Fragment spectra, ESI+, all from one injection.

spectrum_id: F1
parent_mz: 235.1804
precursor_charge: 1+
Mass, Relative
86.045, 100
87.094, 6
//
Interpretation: Ion formula probably C14H23N2O+. This scan alone may not settle the call. Some main peaks are unassigned, so the spectrum may be mixed. Retention 1790 s. Energy setting: 35.

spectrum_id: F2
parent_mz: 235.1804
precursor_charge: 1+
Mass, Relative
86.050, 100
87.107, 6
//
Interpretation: Ion formula probably C14H23N2O+. This scan alone may not settle the call. Some main peaks are unassigned, so the spectrum may be mixed. Retention 1792 s. Energy setting: 35.

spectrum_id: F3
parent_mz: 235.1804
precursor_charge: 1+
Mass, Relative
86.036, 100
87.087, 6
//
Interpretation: Ion formula probably C14H23N2O+. This scan alone may not settle the call. Some main peaks are unassigned, so the spectrum may be mixed. Retention 1794 s. Energy setting: 35.

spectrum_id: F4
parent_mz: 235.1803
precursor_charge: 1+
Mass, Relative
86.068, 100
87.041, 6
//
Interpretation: Ion formula probably C14H23N2O+. This scan alone may not settle the call. Some main peaks are unassigned, so the spectrum may be mixed. Retention 1796 s. Energy setting: 35.

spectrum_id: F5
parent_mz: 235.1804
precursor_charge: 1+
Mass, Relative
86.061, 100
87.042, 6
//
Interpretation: Ion formula probably C14H23N2O+. This scan alone may not settle the call. (p = 0.73). Retention 1797 s. Energy setting: 35.

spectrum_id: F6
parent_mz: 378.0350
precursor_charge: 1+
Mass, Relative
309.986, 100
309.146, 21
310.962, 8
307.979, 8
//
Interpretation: Reads as inorganic or metal-containing ion. (p = 0.80). Retention 1799 s. Energy setting: 35.

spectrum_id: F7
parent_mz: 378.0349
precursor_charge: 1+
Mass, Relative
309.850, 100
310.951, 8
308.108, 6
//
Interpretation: Reads as inorganic or metal-containing ion. This scan alone may not settle the call. (p = 0.78). Retention 1805 s. Energy setting: 35.

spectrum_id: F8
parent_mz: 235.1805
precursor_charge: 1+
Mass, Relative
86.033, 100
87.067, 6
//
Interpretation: Ion formula probably C14H23N2O+. Some main peaks are unassigned, so the spectrum may be mixed. Retention 1814 s. Energy setting: 35.

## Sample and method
Listed for the study as a whole: Jatropha curcas, blank sample
Acquired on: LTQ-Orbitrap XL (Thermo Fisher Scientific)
Sample metadata: dev stage: stage 3; tissue: fruit; organism: Jatropha curcas; isolate: KDRI2022_SE15_JC0003
Title: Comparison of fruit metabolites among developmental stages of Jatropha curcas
